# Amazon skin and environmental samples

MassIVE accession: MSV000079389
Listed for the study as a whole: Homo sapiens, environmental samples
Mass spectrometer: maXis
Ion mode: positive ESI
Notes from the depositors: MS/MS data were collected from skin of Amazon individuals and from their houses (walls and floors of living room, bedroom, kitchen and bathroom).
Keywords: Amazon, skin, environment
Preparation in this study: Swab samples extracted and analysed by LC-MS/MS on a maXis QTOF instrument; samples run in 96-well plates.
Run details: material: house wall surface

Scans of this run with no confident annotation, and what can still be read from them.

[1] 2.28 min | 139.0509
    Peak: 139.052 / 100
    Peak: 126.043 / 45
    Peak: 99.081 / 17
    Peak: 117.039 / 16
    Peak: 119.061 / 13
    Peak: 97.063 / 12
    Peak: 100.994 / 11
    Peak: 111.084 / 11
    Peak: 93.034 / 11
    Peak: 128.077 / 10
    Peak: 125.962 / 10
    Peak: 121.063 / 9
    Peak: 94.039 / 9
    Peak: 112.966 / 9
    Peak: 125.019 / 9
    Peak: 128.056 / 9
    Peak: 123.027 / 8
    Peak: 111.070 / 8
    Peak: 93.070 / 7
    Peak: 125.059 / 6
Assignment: Best ion formula, uncertain: C6H7N2O2+.

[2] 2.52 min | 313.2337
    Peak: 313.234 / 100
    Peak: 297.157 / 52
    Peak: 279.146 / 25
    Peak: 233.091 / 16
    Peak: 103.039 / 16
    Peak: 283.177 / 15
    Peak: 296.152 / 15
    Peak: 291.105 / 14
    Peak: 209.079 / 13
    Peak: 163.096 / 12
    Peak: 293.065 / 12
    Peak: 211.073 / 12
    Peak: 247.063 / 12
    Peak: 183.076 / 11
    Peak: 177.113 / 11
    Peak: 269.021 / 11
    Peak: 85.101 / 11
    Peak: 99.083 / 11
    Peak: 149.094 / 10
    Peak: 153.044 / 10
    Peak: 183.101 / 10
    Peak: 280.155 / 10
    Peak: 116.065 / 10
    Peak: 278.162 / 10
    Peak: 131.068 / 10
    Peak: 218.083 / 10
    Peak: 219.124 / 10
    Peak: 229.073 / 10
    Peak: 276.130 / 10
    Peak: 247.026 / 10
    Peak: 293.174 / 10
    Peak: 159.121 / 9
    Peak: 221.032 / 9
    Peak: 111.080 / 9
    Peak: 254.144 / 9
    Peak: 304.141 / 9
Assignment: Fragments with one fitting formula: 103.039 C4H7O3+, 85.101 C6H13+. No confident formula. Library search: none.

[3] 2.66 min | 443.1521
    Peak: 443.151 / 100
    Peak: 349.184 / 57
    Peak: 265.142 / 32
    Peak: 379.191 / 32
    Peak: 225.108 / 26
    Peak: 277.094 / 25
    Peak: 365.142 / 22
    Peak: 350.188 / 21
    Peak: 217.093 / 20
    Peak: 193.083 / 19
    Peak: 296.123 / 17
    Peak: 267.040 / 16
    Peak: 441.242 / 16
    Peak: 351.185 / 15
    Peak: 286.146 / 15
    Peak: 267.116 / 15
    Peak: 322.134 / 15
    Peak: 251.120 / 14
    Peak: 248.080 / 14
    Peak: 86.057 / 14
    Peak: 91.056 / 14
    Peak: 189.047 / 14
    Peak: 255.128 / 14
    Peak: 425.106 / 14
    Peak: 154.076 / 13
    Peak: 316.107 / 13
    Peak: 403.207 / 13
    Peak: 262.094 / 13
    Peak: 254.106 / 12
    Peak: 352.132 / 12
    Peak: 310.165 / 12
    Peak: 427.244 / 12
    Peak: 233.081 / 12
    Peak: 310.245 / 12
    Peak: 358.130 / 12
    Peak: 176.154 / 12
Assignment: Candidate ion formulas, none certain: C20H28KN4O3S+ (score 0.77, explains 87%). Top candidate: [M+K]+ of C20H28N4O3S. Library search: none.

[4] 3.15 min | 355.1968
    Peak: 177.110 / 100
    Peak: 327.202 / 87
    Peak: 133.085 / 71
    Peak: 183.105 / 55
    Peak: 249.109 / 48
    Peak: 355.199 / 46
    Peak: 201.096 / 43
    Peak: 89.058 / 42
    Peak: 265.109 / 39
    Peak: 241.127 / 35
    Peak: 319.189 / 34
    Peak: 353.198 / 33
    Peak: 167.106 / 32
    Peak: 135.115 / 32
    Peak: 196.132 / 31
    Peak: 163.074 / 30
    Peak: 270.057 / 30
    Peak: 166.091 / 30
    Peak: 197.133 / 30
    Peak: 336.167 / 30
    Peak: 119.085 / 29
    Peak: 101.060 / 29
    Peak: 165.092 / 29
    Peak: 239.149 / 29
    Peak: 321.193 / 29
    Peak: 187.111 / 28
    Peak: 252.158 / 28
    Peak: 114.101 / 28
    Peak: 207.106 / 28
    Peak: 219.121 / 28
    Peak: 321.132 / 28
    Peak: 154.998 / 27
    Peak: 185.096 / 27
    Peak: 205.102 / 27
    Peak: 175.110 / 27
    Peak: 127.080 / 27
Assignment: Neutral losses: CO to 327.202. Fragments with one fitting formula: 119.085 C9H11+. No confident formula. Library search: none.

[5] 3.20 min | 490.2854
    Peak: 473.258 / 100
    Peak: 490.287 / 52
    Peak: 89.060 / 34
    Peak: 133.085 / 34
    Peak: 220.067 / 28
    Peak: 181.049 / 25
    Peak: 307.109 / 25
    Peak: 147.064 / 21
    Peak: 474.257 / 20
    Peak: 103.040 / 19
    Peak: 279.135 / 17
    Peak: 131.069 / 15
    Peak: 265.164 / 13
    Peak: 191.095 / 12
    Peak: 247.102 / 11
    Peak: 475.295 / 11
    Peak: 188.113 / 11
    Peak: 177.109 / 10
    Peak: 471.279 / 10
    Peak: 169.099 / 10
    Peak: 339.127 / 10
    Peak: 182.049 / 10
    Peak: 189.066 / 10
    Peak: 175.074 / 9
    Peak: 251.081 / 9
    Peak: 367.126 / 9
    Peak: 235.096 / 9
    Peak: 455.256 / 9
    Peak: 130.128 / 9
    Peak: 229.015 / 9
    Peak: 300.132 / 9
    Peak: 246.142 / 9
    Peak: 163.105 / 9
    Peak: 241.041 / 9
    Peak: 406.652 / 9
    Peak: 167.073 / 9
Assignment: Neutral losses: NH3 to 473.258. Fragments with one fitting formula: 89.060 C4H9O2+. No confident formula. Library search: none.

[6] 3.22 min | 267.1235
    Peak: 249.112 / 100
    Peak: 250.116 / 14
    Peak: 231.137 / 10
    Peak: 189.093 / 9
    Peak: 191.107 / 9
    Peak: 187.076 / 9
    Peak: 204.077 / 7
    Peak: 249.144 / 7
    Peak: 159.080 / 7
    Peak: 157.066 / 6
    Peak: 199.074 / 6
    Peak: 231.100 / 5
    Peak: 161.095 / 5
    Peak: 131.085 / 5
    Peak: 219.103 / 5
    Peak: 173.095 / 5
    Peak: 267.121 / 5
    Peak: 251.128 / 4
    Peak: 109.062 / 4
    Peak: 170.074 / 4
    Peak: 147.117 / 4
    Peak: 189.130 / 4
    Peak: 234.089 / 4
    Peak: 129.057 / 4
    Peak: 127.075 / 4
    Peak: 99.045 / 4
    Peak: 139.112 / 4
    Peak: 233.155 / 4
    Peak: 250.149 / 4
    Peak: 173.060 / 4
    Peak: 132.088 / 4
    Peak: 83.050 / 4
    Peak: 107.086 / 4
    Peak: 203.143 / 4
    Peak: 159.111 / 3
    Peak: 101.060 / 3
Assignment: Neutral losses: H2O to 249.112. Best ion formula, uncertain: C14H19O5+. This ion alone may not settle the call. Estimated probability 0.90.

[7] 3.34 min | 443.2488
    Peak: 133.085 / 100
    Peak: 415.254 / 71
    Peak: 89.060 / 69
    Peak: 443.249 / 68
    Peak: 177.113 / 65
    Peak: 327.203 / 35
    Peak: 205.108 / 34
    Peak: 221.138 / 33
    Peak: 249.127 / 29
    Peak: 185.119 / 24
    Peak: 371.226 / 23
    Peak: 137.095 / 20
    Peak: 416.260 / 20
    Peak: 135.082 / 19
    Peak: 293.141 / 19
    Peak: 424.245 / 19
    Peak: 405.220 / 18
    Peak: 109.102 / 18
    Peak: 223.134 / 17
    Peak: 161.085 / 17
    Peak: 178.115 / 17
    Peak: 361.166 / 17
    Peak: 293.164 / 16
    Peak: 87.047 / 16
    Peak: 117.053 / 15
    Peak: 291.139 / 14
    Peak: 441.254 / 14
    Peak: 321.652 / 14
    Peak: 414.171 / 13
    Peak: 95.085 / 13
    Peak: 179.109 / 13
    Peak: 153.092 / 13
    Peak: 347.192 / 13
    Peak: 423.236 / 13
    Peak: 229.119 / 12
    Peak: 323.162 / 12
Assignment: Neutral losses: CO to 415.254. Ion C19H39O11+, likely [M+H]+ of C19H38O11; structure open.

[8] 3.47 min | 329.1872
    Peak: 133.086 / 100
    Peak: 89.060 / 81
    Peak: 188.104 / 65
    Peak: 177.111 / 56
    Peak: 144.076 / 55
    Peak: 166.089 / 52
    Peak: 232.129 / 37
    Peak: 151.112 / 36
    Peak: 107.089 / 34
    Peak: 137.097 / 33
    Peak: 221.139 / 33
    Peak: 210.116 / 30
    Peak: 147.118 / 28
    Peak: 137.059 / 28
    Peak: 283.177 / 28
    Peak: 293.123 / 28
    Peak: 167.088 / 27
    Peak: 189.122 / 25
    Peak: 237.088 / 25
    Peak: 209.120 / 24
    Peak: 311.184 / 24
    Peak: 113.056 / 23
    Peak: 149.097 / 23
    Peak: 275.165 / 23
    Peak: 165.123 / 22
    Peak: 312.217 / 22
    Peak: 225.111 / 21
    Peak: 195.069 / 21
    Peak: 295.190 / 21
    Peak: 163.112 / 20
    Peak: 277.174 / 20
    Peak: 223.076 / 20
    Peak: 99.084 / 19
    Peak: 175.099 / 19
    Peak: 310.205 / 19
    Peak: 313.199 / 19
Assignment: Fragments with one fitting formula: 165.123 C6H17N2O3+, 149.097 C10H13O+, 147.118 C11H15+, 137.097 C9H13O+, 89.060 C4H9O2+. No confident formula. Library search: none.

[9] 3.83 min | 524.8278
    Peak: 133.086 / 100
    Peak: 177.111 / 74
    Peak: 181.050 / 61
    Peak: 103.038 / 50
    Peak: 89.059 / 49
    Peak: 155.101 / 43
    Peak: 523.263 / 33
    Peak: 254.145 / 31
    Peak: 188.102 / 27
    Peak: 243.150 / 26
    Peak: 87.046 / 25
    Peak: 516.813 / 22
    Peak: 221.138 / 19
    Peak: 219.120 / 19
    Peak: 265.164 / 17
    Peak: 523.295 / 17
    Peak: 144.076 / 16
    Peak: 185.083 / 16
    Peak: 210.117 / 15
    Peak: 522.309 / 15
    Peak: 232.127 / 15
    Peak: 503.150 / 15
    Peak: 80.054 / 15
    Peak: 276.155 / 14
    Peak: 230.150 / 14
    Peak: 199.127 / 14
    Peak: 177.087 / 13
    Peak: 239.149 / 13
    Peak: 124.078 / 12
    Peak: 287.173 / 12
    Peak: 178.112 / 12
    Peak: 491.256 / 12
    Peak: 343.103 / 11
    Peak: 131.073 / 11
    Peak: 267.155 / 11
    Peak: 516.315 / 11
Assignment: Fragments with one fitting formula: 144.076 C5H10N3O2+, 103.038 C4H7O3+, 89.059 C4H9O2+. No confident formula. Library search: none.

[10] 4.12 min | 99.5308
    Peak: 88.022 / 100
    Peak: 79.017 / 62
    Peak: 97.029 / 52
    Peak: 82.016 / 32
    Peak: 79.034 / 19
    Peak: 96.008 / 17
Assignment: No confident formula. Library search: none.

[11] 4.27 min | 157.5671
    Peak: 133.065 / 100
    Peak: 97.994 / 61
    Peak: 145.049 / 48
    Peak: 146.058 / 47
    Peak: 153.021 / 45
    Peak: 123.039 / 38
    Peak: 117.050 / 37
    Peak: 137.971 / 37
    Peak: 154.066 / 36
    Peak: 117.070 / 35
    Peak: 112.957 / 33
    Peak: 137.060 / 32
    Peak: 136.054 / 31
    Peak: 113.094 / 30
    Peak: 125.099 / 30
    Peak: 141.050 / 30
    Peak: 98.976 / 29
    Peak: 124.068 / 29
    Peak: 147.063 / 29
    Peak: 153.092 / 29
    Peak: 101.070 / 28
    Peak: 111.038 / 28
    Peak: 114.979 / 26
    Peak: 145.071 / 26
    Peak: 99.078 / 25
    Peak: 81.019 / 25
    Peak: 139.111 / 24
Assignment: No confident formula. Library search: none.

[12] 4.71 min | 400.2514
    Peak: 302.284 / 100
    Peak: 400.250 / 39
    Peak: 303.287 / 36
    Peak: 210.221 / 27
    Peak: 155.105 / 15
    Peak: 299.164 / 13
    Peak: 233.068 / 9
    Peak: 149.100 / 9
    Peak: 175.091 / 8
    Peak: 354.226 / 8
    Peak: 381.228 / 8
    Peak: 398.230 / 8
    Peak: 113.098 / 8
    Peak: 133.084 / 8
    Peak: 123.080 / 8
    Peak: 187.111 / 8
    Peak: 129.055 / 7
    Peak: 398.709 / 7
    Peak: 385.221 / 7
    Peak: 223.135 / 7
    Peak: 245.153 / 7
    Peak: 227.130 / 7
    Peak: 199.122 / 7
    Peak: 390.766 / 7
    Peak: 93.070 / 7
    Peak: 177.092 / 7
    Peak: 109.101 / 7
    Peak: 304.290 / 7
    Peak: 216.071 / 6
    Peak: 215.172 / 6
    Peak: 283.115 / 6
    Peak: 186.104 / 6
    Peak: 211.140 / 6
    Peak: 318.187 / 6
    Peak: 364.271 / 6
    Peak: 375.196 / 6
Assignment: Fragments with one fitting formula: 129.055 C6H9O3+, 109.101 C8H13+, 93.070 C7H9+. No confident formula. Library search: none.

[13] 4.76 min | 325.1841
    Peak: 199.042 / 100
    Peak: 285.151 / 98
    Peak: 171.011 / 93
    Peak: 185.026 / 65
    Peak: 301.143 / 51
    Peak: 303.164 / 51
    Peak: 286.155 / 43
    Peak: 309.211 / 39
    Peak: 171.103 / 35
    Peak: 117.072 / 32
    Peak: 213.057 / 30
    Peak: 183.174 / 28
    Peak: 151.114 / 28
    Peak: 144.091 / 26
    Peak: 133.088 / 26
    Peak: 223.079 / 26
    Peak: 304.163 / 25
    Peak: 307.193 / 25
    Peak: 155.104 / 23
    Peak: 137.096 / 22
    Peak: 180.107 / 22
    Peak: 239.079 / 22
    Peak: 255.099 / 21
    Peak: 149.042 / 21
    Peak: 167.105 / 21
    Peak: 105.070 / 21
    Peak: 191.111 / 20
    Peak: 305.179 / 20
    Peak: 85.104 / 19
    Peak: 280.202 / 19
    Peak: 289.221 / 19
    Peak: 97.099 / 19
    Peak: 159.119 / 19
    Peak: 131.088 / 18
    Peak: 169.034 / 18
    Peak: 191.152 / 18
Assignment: Best ion formula, uncertain: C18H29O3S+.

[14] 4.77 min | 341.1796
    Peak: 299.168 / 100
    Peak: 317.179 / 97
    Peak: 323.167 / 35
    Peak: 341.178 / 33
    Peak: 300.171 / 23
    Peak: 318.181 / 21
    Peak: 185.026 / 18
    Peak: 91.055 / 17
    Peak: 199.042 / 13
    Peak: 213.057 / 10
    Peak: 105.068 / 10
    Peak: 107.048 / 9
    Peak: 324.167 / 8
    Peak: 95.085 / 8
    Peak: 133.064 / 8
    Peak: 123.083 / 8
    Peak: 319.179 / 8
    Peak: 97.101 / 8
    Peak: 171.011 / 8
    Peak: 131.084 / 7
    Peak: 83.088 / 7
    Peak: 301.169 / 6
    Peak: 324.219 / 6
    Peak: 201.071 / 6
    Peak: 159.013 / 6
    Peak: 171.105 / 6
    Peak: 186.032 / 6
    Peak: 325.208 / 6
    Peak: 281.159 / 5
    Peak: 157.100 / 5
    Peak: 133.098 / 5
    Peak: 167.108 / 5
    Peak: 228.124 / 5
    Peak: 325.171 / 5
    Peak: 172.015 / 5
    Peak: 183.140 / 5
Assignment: Neutral losses: C2H2O to 299.168. Fragments with one fitting formula: 167.108 C10H15O2+, 97.101 C7H13+, 91.055 C7H7+. Candidate ion formulas, none certain: C18H29O4S+ (score 0.14, explains 64%). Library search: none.

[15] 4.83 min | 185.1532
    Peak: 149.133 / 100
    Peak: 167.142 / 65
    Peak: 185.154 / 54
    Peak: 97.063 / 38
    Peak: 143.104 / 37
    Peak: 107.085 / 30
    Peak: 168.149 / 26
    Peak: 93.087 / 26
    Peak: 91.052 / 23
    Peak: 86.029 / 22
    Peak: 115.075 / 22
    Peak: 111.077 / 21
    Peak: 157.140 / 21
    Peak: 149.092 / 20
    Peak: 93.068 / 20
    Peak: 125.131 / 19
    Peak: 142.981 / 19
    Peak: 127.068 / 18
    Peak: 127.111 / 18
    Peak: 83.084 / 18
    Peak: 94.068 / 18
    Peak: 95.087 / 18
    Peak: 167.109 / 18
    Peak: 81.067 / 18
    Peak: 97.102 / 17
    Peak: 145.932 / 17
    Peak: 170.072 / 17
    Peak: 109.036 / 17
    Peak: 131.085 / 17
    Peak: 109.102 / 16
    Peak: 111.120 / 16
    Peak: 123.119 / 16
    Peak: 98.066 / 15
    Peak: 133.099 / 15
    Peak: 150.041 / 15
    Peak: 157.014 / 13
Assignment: Neutral losses: H2O to 167.142. The ion is C11H21O2+. Some main peaks are unassigned, so the spectrum may be mixed.

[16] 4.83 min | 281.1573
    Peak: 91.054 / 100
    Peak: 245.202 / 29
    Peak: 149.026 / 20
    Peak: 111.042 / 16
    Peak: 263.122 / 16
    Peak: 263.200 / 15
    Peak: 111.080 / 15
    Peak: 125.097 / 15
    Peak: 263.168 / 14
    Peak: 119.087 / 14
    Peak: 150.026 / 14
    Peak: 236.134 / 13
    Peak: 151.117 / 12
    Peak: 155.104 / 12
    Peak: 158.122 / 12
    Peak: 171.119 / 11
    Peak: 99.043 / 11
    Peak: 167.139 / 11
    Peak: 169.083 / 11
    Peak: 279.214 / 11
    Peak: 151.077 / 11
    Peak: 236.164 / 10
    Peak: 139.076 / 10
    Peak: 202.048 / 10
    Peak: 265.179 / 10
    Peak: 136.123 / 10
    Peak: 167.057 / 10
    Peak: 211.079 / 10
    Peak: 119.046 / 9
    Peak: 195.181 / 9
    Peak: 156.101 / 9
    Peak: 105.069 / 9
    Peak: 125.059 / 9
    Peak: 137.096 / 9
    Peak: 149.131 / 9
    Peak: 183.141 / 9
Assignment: Fragments with one fitting formula: 125.097 C8H13O+, 91.054 C7H7+. No confident formula. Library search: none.
